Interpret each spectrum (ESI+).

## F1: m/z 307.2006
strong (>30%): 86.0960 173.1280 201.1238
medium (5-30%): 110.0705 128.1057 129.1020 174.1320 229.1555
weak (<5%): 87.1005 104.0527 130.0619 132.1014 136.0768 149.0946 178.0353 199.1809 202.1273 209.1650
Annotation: By mass alone: 86.0960 C5H12N+. Ranked ion formulas (unconfirmed): C17H27N2O3+ (59% of fragment height). Retention 4.4 min.

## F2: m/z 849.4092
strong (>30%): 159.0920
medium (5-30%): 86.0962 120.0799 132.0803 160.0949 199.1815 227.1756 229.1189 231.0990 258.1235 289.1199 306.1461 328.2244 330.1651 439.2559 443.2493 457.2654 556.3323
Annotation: By mass alone: 132.0803 C9H10N+, 120.0799 C8H10N+, 86.0962 C5H12N+. Retention 4.4 min.

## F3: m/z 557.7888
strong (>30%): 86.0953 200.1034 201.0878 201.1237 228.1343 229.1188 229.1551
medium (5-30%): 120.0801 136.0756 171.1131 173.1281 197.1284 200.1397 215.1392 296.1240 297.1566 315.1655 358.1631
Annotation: By mass alone: 136.0756 C8H10NO+, 120.0801 C8H10N+, 86.0953 C5H12N+. Retention 4.2 min.

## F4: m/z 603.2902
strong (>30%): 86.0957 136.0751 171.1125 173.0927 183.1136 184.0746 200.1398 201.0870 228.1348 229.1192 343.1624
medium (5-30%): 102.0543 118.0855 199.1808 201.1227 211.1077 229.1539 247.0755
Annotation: By mass alone: 118.0855 C5H12NO2+, 102.0543 C4H8NO2+, 86.0957 C5H12N+. Retention 4.4 min.

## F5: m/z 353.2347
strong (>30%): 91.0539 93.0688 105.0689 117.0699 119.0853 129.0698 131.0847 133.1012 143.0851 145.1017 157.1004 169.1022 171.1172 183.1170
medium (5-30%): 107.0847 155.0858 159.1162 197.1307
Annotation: Likely formula C20H32O5 ([M+H]+, ion C20H33O5+). Retention 5.5 min.
Annotated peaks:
- 183.1170 = C14H15+
- 171.1172 = C13H15+
- 159.1162 = C12H15+
- 157.1004 = C12H13+
- 155.0858 = C12H11+
- 145.1017 = C11H13+
- 143.0851 = C11H11+
- 133.1012 = C10H13+
- 131.0847 = C10H11+
- 129.0698 = C10H9+
- 119.0853 = C9H11+
- 117.0699 = C9H9+
- 107.0847 = C8H11+
- 105.0689 = C8H9+
- 93.0688 = C7H9+
- 91.0539 = C7H7+

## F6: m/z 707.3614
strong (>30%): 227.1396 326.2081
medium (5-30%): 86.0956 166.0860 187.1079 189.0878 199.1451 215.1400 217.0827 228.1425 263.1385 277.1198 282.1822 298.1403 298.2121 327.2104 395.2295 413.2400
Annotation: By mass alone: 86.0956 C5H12N+. Retention 4.7 min.

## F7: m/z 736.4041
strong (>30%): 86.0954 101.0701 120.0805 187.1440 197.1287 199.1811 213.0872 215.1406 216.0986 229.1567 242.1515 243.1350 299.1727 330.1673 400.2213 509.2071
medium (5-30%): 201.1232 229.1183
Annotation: By mass alone: 120.0805 C8H10N+, 101.0701 C4H9N2O+, 86.0954 C5H12N+. Retention 4.5 min.

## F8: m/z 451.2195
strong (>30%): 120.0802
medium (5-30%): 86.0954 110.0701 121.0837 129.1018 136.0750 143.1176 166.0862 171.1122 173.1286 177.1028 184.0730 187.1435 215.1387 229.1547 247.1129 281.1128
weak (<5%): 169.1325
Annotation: Ion formula probably C21H31N4O7+. Retention 4.1 min.
Annotated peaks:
- 281.1128 = C13H17N2O5+
- 229.1547 = C11H21N2O3+
- 215.1387 = C10H19N2O3+
- 187.1435 = C9H19N2O2+
- 177.1028 = C10H13N2O+
- 173.1286 = C8H17N2O2+
- 171.1122 = C8H15N2O2+
- 169.1325 = C9H17N2O+
- 166.0862 = C9H12NO2+
- 143.1176 = C7H15N2O+
- 136.0750 = C8H10NO+
- 129.1018 = C6H13N2O+
- 120.0802 = C8H10N+
- 110.0701 = C5H8N3+
- 86.0954 = C5H12N+

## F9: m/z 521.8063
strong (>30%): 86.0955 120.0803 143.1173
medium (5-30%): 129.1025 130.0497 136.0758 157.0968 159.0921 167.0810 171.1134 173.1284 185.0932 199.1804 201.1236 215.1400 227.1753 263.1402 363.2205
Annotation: By mass alone: 136.0758 C8H10NO+, 130.0497 C5H8NO3+, 129.1025 C6H13N2O+, 120.0803 C8H10N+, 86.0955 C5H12N+. Retention 4.2 min.

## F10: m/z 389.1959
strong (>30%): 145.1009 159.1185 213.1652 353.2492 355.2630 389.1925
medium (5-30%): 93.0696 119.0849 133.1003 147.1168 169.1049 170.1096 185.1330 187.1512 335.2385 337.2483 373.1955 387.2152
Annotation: By mass alone: 147.1168 C11H15+, 145.1009 C11H13+, 133.1003 C10H13+, 119.0849 C9H11+, 93.0696 C7H9+. Retention 5.1 min.

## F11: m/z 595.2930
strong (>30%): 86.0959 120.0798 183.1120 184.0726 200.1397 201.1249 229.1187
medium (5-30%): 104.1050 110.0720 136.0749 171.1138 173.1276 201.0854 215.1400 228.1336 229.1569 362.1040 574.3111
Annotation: By mass alone: 120.0798 C8H10N+, 86.0959 C5H12N+. Retention 4.5 min.

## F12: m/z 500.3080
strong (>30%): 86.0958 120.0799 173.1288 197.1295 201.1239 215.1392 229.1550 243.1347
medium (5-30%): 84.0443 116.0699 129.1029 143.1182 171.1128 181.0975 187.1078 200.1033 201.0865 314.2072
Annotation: Ion formula probably C23H42N5O7+. Retention 4.1 min.
Annotated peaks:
- 314.2072 = C15H28N3O4+
- 243.1347 = C14H17N3O+•
- 229.1550 = C11H21N2O3+
- 215.1392 = C10H19N2O3+
- 201.1239 = C9H17N2O3+
- 201.0865 = C8H13N2O4+
- 200.1033 = C8H14N3O3+
- 187.1078 = C8H15N2O3+
- 181.0975 = C9H13N2O2+
- 173.1288 = C8H17N2O2+
- 171.1128 = C8H15N2O2+
- 143.1182 = C7H15N2O+
- 120.0799 = C8H10N+
- 116.0699 = C5H10NO2+
- 86.0958 = C5H12N+
- 84.0443 = C4H6NO+

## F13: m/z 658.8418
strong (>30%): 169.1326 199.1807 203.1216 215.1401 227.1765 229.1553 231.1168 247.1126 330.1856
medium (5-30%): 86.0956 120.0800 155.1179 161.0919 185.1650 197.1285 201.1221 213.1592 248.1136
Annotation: By mass alone: 155.1179 C8H15N2O+, 120.0800 C8H10N+, 86.0956 C5H12N+. Retention 4.3 min.

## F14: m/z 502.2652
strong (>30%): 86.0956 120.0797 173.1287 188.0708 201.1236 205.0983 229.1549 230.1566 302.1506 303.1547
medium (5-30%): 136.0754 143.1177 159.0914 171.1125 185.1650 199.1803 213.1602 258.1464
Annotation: By mass alone: 159.0914 C10H11N2+, 143.1177 C7H15N2O+, 120.0797 C8H10N+, 86.0956 C5H12N+. Retention 4.3 min.

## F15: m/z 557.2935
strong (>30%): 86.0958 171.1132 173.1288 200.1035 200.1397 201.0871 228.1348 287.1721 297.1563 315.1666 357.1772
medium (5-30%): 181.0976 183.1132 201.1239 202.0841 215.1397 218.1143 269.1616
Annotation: By mass alone: 86.0958 C5H12N+. Retention 4.1 min.

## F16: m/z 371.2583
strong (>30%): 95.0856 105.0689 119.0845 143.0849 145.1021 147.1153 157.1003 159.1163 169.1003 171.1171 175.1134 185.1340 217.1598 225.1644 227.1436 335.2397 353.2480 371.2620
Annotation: Ion formula C24H35O3+; adduct and structure open. Retention 5.4 min.
Annotated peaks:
- 353.2480 = C24H33O2+
- 227.1436 = C16H19O+
- 225.1644 = C17H21+
- 171.1171 = C13H15+
- 169.1003 = C13H13+
- 159.1163 = C12H15+
- 157.1003 = C12H13+
- 143.0849 = C11H11+
- 119.0845 = C9H11+
- 105.0689 = C8H9+
- 95.0856 = C7H11+

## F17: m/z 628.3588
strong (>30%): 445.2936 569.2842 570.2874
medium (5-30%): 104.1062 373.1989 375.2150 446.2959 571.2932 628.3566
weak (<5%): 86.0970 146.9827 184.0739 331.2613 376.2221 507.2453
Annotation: Ion formula probably C30H56NNaO9P+. The call may need more than this one scan. Retention 5.4 min.
Annotated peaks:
- 628.3566 = C30H56NNaO9P+ precursor
- 569.2842 = C27H47NaO9P+
- 104.1062 = C5H14NO+

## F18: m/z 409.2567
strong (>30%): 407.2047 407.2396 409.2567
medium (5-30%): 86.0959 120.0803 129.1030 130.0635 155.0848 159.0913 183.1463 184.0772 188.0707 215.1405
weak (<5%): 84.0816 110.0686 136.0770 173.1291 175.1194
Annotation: By mass alone: 159.0913 C10H11N2+, 155.0848 C12H11+, 120.0803 C8H10N+, 86.0959 C5H12N+. Retention 4.5 min.

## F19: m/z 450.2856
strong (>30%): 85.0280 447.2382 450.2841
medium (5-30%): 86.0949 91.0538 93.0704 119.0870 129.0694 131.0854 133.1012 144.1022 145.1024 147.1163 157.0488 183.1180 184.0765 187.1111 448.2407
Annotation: By mass alone: 147.1163 C11H15+, 144.1022 C7H14NO2+, 133.1012 C10H13+, 131.0854 C10H11+, 129.0694 C10H9+, 93.0704 C7H9+, 91.0538 C7H7+, 85.0280 C4H5O2+. Retention 5.1 min.

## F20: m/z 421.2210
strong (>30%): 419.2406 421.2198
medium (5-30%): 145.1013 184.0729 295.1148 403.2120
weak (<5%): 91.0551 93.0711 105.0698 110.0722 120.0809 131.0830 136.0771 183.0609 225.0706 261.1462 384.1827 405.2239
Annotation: Ion formula probably C21H34NaO7+. Retention 5.1 min.

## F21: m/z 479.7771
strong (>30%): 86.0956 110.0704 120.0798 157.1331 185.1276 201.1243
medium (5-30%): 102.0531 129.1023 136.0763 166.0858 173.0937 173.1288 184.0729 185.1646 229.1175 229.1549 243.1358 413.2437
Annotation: By mass alone: 136.0763 C8H10NO+, 129.1023 C6H13N2O+, 120.0798 C8H10N+, 110.0704 C5H8N3+, 86.0956 C5H12N+. Retention 4.4 min.

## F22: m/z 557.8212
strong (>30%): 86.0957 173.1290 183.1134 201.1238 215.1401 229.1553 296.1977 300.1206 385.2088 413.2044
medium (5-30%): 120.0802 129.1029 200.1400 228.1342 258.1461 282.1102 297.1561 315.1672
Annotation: By mass alone: 120.0802 C8H10N+, 86.0957 C5H12N+. Retention 4.1 min.

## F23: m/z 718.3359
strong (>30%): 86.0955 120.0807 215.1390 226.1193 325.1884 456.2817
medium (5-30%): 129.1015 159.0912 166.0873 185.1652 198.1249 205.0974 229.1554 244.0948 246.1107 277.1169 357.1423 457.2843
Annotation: By mass alone: 159.0912 C10H11N2+, 120.0807 C8H10N+, 86.0955 C5H12N+. Retention 4.5 min.

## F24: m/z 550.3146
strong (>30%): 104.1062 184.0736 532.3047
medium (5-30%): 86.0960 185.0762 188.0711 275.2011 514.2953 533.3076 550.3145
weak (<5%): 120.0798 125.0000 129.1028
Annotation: By mass alone: 104.1062 C5H14NO+, 86.0960 C5H12N+. Retention 4.6 min.

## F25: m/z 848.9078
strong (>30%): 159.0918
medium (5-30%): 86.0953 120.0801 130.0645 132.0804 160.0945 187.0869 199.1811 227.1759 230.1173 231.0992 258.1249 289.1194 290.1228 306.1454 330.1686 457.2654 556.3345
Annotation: By mass alone: 132.0804 C9H10N+, 130.0645 C9H8N+, 120.0801 C8H10N+, 86.0953 C5H12N+. Retention 4.4 min.

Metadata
Organism: Kyphosus hawaiiensis
MS platform: maXis
Preparation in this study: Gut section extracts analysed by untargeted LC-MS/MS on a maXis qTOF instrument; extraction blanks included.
Material: gut (foregut or midgut)
Treatment: wild diet
Setting: wild-caught
Dataset: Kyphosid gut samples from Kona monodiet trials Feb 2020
Keywords: fish, seaweed, digestion, metabolomics
